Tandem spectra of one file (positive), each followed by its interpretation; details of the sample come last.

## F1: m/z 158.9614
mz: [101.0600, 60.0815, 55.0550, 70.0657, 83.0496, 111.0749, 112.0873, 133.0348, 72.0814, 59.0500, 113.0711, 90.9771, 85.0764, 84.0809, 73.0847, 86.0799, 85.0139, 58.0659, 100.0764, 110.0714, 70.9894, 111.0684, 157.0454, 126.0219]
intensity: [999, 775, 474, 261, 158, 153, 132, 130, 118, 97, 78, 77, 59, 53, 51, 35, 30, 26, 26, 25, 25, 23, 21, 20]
Reads as inorganic or metal-containing ion. A better scan would help confirm this. Elutes at 0.2 min.

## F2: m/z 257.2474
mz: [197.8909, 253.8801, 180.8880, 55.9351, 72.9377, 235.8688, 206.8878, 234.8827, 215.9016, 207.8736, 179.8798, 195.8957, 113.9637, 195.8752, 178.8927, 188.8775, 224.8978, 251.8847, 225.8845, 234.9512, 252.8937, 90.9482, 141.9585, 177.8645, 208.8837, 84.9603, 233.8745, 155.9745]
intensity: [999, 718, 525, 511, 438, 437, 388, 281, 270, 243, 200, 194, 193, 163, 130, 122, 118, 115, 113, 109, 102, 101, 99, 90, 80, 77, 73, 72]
Reads as inorganic or metal-containing ion. Elutes at 0.2 min.

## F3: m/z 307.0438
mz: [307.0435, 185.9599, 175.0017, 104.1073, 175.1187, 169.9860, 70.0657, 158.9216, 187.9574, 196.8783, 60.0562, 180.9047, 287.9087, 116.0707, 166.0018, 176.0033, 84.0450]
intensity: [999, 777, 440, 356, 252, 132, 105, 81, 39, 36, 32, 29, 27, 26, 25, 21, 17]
Tentative composition C10H12KN4O5+. This ion alone may not settle the call. Elutes at 0.3 min.

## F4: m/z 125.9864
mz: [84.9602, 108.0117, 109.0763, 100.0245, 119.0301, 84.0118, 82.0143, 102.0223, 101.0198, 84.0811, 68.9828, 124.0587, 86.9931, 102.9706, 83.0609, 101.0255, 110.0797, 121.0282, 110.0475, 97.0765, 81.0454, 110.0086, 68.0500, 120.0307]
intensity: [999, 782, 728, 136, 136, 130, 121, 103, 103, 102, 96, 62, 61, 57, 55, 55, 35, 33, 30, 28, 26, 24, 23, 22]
No formula scored well. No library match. Elutes at 0.2 min.

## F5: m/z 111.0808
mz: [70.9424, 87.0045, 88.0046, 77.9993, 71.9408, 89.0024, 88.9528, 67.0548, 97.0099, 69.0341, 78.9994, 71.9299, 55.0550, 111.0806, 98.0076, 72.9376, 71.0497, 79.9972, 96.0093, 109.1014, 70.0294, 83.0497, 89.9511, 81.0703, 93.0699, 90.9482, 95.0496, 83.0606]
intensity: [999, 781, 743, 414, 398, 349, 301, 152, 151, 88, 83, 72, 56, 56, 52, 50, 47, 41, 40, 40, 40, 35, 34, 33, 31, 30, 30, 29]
Tentative composition C7H11O+. A better scan would help confirm this. Much of the strong signal is not assigned to this ion. Elutes at 0.2 min.

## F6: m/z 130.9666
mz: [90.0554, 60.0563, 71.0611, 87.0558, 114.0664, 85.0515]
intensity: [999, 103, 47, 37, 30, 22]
Likely iron adduct ion: FeC2H5NO2+. A better scan would help confirm this. Elutes at 0.2 min.

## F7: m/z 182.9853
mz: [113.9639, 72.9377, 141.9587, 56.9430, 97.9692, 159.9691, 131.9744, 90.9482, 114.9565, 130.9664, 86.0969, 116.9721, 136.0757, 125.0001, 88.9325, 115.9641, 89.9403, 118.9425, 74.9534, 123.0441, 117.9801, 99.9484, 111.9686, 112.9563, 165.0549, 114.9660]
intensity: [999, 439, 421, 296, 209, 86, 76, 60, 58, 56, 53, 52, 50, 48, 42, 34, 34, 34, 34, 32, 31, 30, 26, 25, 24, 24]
Reads as inorganic or metal-containing ion. Elutes at 0.2 min.

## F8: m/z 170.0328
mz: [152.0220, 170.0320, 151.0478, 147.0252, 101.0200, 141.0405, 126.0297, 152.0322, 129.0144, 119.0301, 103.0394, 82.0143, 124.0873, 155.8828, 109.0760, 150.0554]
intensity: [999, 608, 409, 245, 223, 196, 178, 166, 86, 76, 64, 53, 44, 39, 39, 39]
Tentative composition C4H9KN3O2+. This ion alone may not settle the call. Elutes at 0.3 min.

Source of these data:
Organism: Mus musculus
Mass spectrometer: Q Exactive
Study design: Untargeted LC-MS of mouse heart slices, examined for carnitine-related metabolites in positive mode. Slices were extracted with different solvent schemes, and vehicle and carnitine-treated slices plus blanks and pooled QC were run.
Run details: material: heart slices; method: C8 column, positive mode, Q Exactive; latitude and longitude as deposited: 35.19 N, 97.44 W; extract: methanol-water (1:1)
Data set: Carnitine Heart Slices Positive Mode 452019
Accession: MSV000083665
